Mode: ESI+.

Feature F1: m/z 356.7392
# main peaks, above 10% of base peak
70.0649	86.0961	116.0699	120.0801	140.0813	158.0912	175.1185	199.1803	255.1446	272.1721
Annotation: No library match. Formula: undetermined. Fragments with one fitting formula: 116.0699 C5H10NO2+, 86.0961 C5H12N+, 70.0649 C4H8N+. Commonly read as 86.0961 (leucine or isoleucine immonium), though other structures fit. RT 211 s.

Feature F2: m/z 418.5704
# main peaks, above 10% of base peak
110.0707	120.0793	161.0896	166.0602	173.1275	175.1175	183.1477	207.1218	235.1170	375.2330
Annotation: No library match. Formula: undetermined. Fragments with one fitting formula: 161.0896 C6H13N2O3+. RT 236 s.

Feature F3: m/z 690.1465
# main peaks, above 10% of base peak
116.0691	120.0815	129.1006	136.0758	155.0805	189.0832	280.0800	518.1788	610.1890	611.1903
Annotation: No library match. Formula: undetermined. Fragments with one fitting formula: 116.0691 C5H10NO2+. RT 241 s.

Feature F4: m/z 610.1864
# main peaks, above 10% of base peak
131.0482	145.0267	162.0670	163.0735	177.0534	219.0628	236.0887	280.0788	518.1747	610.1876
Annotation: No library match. Formula candidates: C26H32N3O14+, score 0.08. RT 249 s.

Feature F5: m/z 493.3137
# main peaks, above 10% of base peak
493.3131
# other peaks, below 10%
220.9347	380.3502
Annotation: Tentative composition C26H46NaO7+. This scan alone may not settle the call. RT 424 s.

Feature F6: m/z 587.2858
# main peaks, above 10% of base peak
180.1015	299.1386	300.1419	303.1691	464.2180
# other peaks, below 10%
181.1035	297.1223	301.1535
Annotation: C33H39N4O6+; most likely C33H38N4O6 as [M+H]+. No structure assigned. Likely class: Tetrapyrroles and derivatives. This scan alone may not settle the call. RT 434 s.
Peak formulas, by exact mass: 180.1015 C10H14NO2+
Candidates for C33H38N4O6 [M+H]+, with the chance of each: C=CC1=C(C)C(=Cc2[nH]c(Cc3[nH]c(CC4NC(=O)C(C)=C4C=C)c(C)c3CCC(=O)O)c(CCC(=O)O)c2C)NC1=O: 30%; something else: 70%

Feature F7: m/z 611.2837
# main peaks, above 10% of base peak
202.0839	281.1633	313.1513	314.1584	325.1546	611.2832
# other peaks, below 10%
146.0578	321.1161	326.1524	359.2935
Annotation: C33H40N4NaO6+; most likely C33H40N4O6 as [M+Na]+. No structure assigned. Likely class: Tetrapyrroles and derivatives. RT 436 s.

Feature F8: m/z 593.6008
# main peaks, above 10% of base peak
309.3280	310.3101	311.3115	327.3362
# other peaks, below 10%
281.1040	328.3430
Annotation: Likely CCCCCCCCCCCCCCCCCC(=O)NCCNC(=O)CCCCCCCCCCCCCCCCC or a close isomer (C38H76N2O2, [M+H]+). RT 578 s.
Peak formulas, by exact mass: 309.3280 C20H41N2+; 310.3101 C20H40NO+; 327.3362 C20H43N2O+
Candidates for C38H76N2O2 [M+H]+, with the chance of each: CCCCCCCCCCCCCCCCCC(=O)NCCNC(=O)CCCCCCCCCCCCCCCCC: 75%; something else: 25%

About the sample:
Source: Acinonyx jubatus
Acquired on: maXis
Health: unhealthy
Treatment: original diet (Special Beef)
Method: C18 positive ESI maXis
Material: feces
Title: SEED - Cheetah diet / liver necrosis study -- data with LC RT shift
Keywords: cheetah, liver, diet, food, fecal, retention time shift
